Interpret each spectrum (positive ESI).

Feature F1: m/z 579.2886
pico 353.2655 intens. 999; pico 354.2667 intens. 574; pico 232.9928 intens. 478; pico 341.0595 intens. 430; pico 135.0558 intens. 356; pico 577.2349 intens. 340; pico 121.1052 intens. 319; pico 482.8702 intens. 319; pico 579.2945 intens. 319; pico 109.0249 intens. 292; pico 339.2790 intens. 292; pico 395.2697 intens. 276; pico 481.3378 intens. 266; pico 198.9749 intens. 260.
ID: Best ion formula, uncertain: C25H48NaO11S+. This scan alone may not settle the call. Retention 404 s.

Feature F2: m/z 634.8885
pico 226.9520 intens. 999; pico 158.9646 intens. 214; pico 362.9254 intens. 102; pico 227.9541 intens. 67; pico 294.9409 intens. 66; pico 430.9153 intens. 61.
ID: Reads as inorganic or metal-containing ion. Estimated probability 0.80. Retention 791 s.

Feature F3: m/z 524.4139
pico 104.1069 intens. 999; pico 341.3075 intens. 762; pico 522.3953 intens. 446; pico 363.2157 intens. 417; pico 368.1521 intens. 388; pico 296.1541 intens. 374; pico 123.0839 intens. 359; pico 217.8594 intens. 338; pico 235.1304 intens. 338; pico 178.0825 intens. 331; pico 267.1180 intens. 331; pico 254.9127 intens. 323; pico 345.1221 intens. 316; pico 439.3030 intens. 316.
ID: Best ion formula, uncertain: C27H59NO6P+. This scan alone may not settle the call. Retention 471 s.

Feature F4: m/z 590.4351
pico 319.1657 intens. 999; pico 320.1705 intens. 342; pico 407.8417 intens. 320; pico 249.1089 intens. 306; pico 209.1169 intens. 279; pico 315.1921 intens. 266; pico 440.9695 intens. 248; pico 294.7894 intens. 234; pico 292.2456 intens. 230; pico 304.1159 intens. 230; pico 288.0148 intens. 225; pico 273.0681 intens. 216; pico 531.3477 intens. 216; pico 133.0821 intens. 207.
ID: Best ion formula, uncertain: C31H60NO9+. This scan alone may not settle the call. Retention 431 s.

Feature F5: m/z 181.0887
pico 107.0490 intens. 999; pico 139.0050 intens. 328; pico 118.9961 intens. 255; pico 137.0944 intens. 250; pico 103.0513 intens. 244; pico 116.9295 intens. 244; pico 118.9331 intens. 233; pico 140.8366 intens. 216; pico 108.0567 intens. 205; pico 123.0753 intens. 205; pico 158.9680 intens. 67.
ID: The ion is C10H13O3+. This scan alone may not settle the call. Much of the strong signal is not assigned to this ion. Retention 431 s.

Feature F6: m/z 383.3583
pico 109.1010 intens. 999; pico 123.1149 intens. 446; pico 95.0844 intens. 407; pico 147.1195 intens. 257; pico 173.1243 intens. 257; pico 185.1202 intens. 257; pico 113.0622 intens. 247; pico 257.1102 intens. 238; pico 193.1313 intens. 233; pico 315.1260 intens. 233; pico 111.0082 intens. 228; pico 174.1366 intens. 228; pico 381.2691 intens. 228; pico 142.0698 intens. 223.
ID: Best ion formula, uncertain: C24H47O3+. This scan alone may not settle the call. Much of the strong signal is not assigned to this ion. Retention 519 s.

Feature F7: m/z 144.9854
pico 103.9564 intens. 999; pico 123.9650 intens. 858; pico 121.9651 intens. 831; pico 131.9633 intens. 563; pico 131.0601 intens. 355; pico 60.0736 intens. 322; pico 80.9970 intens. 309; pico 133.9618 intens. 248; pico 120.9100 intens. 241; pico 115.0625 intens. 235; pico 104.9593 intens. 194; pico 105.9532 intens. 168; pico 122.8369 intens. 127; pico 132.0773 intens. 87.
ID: Reads as inorganic or metal-containing ion. Estimated probability 0.80. Retention 713 s.

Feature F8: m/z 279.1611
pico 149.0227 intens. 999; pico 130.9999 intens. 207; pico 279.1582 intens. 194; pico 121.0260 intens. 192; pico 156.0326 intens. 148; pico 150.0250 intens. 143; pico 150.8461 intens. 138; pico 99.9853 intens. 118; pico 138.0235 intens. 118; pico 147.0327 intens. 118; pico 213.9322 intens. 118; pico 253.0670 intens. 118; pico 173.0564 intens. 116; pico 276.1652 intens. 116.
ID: Best ion formula, uncertain: C16H23O4+. This scan alone may not settle the call. Much of the strong signal is not assigned to this ion. Retention 429 s.

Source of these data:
The study covers: Acropora, Porites
Instrument: maXis
Study design: Coral holobionts on remote reef islands were sampled along transects across the interface with competing algae or other corals. Samples A to E run from coral, through the interaction zone, into the competitor. The study tests how self versus non-self interactions change the coral metabolome.
Run details: material: coral or algae tissue disc; transect sample: C; method: maXis qTOF positive mode; setting: Starbuck island; extract: 70% methanol
Title: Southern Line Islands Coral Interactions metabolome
